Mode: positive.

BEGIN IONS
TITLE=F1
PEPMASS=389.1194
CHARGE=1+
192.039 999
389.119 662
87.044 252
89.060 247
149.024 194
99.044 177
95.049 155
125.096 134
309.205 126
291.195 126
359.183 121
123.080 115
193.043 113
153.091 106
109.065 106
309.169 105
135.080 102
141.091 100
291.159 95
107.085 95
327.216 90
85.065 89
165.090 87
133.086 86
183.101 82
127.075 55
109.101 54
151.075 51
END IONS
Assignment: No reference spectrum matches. No formula scored well. Small ions: 141.091 C8H13O2+, 109.101 C8H13+, 109.065 C7H9O+, 107.085 C8H11+, 99.044 C5H7O2+, 89.060 C4H9O2+, 87.044 C4H7O2+, 85.065 C5H9O+. Retention 132 s.

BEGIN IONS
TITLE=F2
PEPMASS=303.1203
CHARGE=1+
303.120 999 C15H20NaO5+ precursor
127.075 148 C7H11O2+
99.081 137 C6H11O+
91.054 121 C7H7+
81.070 100 C6H9+
89.023 94 C3H5O3+
95.085 82 C7H11+
212.237 78
109.101 75 C8H13+
71.086 71 C5H11+
107.086 61 C8H11+
125.096 58 C8H13O+
57.070 58 C4H9+
109.065 57 C7H9O+
97.102 57 C7H13+
111.044 56 C6H7O2+
123.117 54 C9H15+
69.070 51 C5H9+
93.070 47 C7H9+
83.086 45 C6H11+
105.034 44 C7H5O+
197.190 40
113.060 40 C6H9O2+
55.055 39 C4H7+
85.065 39 C5H9O+
67.055 37 C5H7+
119.086 36 C9H11+
58.066 34
END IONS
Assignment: Tentative composition C15H20NaO5+. Retention 221 s.

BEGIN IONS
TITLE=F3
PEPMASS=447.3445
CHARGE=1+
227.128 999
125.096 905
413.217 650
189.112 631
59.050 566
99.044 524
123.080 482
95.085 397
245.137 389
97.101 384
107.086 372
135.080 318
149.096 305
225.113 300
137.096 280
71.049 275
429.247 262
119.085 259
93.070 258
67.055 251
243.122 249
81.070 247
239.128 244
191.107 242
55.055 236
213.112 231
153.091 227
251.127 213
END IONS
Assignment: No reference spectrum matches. No formula scored well. Small ions: 137.096 C9H13O+, 119.085 C9H11+, 107.086 C8H11+, 97.101 C7H13+, 95.085 C7H11+, 93.070 C7H9+, 81.070 C6H9+, 71.049 C4H7O+, 67.055 C5H7+, 59.050 C3H7O+, 55.055 C4H7+. Retention 180 s.

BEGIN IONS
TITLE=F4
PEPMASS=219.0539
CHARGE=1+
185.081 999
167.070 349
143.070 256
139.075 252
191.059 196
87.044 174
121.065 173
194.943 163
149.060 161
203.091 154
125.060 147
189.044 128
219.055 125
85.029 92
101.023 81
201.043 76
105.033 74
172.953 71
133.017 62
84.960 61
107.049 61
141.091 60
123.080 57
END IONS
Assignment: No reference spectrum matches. No formula scored well. Precursor loses CO to 191.059, CH2O to 189.044. Small ions: 101.023 C4H5O3+, 87.044 C4H7O2+, 85.029 C4H5O2+. Retention 48 s.

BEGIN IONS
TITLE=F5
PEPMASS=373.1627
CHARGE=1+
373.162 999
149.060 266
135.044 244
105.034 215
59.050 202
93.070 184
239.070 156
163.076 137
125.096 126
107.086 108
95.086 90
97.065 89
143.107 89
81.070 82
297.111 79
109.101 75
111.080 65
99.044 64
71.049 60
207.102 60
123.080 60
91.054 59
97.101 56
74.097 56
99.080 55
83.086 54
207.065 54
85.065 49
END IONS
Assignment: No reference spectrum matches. No formula scored well. Small ions: 109.101 C8H13+, 107.086 C8H11+, 99.044 C5H7O2+, 97.101 C7H13+, 97.065 C6H9O+, 95.086 C7H11+, 93.070 C7H9+, 91.054 C7H7+, 85.065 C5H9O+, 83.086 C6H11+, 81.070 C6H9+, 74.097 C4H12N+, 71.049 C4H7O+, 59.050 C3H7O+. Retention 226 s.

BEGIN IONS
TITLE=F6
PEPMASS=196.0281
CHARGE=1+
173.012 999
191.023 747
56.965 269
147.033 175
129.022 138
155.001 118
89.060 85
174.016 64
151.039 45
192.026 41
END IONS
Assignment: Probably not a sample metabolite as such: calcium adduct ion, CaC7H10NO3+. Retention 30 s.

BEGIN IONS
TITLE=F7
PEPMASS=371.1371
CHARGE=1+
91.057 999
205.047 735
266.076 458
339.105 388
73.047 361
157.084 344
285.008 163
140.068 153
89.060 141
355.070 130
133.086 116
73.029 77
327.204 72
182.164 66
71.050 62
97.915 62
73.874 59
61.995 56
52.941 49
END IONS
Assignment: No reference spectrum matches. No formula scored well. Small ions: 133.086 C6H13O3+, 89.060 C4H9O2+, 73.029 C3H5O2+. Retention 40 s.

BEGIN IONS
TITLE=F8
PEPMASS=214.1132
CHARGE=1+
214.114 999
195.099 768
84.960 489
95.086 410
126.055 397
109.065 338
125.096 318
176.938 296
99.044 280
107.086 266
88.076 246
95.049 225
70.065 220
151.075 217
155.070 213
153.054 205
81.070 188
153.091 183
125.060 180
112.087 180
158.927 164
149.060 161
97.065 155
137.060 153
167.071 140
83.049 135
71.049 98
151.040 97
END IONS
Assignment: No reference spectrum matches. No formula scored well. Small ions: 112.087 C5H10N3+. Retention 37 s.

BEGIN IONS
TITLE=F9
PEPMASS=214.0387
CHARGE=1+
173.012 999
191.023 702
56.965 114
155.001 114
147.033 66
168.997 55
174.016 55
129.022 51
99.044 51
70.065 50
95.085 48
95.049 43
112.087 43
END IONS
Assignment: Reads as metal adduct ion. Retention 31 s.

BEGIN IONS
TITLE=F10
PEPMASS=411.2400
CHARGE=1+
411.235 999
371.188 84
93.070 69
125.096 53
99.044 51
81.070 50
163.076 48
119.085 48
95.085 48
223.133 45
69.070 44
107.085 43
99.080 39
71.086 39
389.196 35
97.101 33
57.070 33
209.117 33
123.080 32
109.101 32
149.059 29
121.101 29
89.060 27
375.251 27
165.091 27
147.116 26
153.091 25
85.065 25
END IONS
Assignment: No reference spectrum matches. No formula scored well. Small ions: 147.116 C11H15+, 121.101 C9H13+, 119.085 C9H11+, 109.101 C8H13+, 107.085 C8H11+, 97.101 C7H13+, 95.085 C7H11+, 93.070 C7H9+, 89.060 C4H9O2+, 81.070 C6H9+, 71.086 C5H11+, 69.070 C5H9+, 57.070 C4H9+. Retention 235 s.

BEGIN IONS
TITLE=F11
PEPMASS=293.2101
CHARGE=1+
293.211 999 C18H29O3+ precursor
187.112 935
151.112 445 C10H15O+
95.049 442 C6H7O+
275.200 354 C18H27O2+
95.086 354 C7H11+
163.112 287 C11H15O+
149.096 237 C10H13O+
81.070 215 C6H9+
125.096 206 C8H13O+
109.101 202 C8H13+
99.081 201 C6H11O+
93.070 197 C7H9+
107.086 189 C8H11+
119.086 186 C9H11+
147.117 186 C11H15+
67.055 184 C5H7+
123.080 169 C8H11O+
99.044 167 C5H7O2+
55.055 165 C4H7+
145.101 160 C11H13+
133.101 160 C10H13+
223.133 158 C13H19O3+
121.101 156 C9H13+
177.128 150 C12H17O+
83.086 147 C6H11+
105.070 147 C8H9+
71.086 146 C5H11+
END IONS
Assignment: Likely formula C18H28O3 ([M+H]+, ion C18H29O3+). Retention 192 s.

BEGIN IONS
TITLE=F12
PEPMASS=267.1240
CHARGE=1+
151.075 999 C9H11O2+
152.083 835 C9H12O2+•
99.044 584 C5H7O2+
249.148 562
267.121 560 C14H19O5+ precursor
166.063 534 C9H10O3+•
231.137 415
209.117 406 C12H17O3+
179.106 401 C11H15O2+
123.080 375 C8H11O+
95.086 361 C7H11+
210.088 347 C11H14O4+•
121.101 341 C9H13+
95.049 339 C6H7O+
189.128 332 C13H17O+
105.070 318 C8H9+
163.076 314 C10H11O2+
107.085 310 C8H11+
93.070 304 C7H9+
109.065 301 C7H9O+
119.086 296 C9H11+
71.049 289 C4H7O+
97.065 286 C6H9O+
263.105 286
165.091 283 C10H13O2+
207.137 280
178.099 278 C11H14O2+•
125.096 277 C8H13O+
END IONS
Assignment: Ion formula C14H19O5+; adduct and structure open. A better scan would help confirm this. Retention 154 s.

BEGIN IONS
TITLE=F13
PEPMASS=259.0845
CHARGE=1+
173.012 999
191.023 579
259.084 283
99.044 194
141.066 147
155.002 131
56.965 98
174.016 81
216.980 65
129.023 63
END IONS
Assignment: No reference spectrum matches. No formula scored well. Precursor loses C5H8 to 191.023. Small ions: 141.066 C6H9N2O2+. Retention 30 s.

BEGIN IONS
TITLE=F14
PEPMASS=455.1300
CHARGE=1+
230.055 999 C11H11NaO4+•
455.134 419 C22H24NaO9+ precursor
231.062 216 C11H12NaO4+
89.060 201 C4H9O2+
217.047 179 C10H10NaO4+
248.065 158 C11H13NaO5+•
199.061 150 C9H11O5+
109.065 140 C7H9O+
123.080 130 C8H11O+
127.075 130 C7H11O2+
99.044 124 C5H7O2+
71.049 77 C4H7O+
93.070 76 C7H9+
149.059 74 C9H9O2+
183.102 72 C10H15O3+
149.096 69 C10H13O+
107.085 66 C8H11+
111.080 63 C7H11O+
137.059 63 C8H9O2+
179.107 63 C11H15O2+
375.217 62
95.049 62 C6H7O+
447.349 61
167.069 59 C9H11O3+
395.168 57
209.118 57 C12H17O3+
59.050 57 C3H7O+
191.143 57 C13H19O+
END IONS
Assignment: Likely formula C22H24O9 ([M+Na]+, ion C22H24NaO9+). Retention 161 s.
Candidates for C22H24O9 [M+Na]+, with the chance of each: COC(=O)C=Cc1ccc(OC(CO)C(=O)c2cc(OC)c(O)c(OC)c2)c(OC)c1 (in silico) (5%) | COc1cc(C(=O)C(CO)Oc2c(OC)cc(C=CC=O)cc2OC)cc(OC)c1O (in silico) (5%) | other (90%)

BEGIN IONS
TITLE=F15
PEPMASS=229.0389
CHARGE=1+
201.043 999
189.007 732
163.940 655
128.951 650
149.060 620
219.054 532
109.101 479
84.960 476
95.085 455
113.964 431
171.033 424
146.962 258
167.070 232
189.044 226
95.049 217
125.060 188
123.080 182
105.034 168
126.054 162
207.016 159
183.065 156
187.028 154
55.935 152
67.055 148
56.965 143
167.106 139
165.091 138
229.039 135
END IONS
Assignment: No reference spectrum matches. No formula scored well. Precursor loses CO to 201.043, C2H2O to 187.028. Small ions: 125.060 C7H9O2+, 67.055 C5H7+. Retention 42 s.

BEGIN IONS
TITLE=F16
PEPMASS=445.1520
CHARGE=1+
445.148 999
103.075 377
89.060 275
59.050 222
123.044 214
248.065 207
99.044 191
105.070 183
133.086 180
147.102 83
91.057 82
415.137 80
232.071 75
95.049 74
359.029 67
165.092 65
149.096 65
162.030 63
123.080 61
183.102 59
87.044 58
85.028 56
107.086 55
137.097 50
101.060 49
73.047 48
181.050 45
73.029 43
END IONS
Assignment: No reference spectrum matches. Candidate ion formulas, none certain: C20H29O9S+ (85% of fragment height). Small ions: 165.092 C10H13O2+, 149.096 C10H13O+, 147.102 C7H15O3+, 137.097 C9H13O+, 133.086 C6H13O3+, 123.044 C7H7O2+, 107.086 C8H11+, 105.070 C8H9+, 103.075 C5H11O2+, 101.060 C5H9O2+, 99.044 C5H7O2+, 89.060 C4H9O2+, 87.044 C4H7O2+, 85.028 C4H5O2+, 73.029 C3H5O2+, 59.050 C3H7O+. Retention 126 s.

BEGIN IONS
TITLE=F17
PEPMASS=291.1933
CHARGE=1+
147.117 999 C11H15+
99.044 731 C5H7O2+
137.096 496 C9H13O+
135.080 469 C9H11O+
215.144 337 C15H19O+
273.187 330
145.101 319 C11H13+
119.085 310 C9H11+
133.101 308 C10H13+
95.086 266 C7H11+
107.085 246 C8H11+
123.080 241 C8H11O+
173.132 233 C13H17+
109.101 226 C8H13+
135.117 225 C10H15+
109.065 214 C7H9O+
81.070 208 C6H9+
105.070 192 C8H9+
163.112 190 C11H15O+
95.049 181 C6H7O+
255.159 179
291.197 178 C18H27O3+ precursor
197.132 175 C15H17+
121.101 172 C9H13+
93.070 166 C7H9+
71.049 159 C4H7O+
97.065 158 C6H9O+
99.080 152 C6H11O+
END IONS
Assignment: Likely formula C18H26O3 ([M+H]+, ion C18H27O3+). Retention 160 s.

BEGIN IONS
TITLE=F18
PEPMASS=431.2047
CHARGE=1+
163.075 999 C10H11O2+
149.060 772 C9H9O2+
145.065 537 C10H9O+
105.034 213 C7H5O+
164.079 99
193.086 69 C11H13O3+
117.070 66 C9H9+
150.063 65
119.086 60 C9H11+
146.068 56
END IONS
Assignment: Tentative composition C24H31O7+. A better scan would help confirm this. Retention 229 s.

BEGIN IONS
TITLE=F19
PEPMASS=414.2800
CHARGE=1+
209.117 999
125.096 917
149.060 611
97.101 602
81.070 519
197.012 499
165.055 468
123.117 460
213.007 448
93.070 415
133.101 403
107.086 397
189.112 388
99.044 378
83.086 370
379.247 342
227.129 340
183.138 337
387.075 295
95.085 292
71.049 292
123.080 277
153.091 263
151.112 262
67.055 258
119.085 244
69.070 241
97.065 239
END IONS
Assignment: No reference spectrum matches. No formula scored well. Small ions: 133.101 C10H13+, 125.096 C8H13O+, 123.117 C9H15+, 119.085 C9H11+, 107.086 C8H11+, 99.044 C5H7O2+, 97.101 C7H13+, 97.065 C6H9O+, 95.085 C7H11+, 93.070 C7H9+, 83.086 C6H11+, 81.070 C6H9+, 71.049 C4H7O+, 69.070 C5H9+, 67.055 C5H7+. Retention 199 s.

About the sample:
Organism: Homo sapiens
Instrument: Q Exactive
Study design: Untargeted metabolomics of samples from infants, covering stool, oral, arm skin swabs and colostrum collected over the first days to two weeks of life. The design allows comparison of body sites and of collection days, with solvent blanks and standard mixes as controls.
Sample: method: C18 reverse phase, positive ESI, Q Exactive; material: arm skin swab; time: day 1; extract: ethanol-water (9:1)
Keywords: SEED, untargeted metabolomics, fecal
Accession: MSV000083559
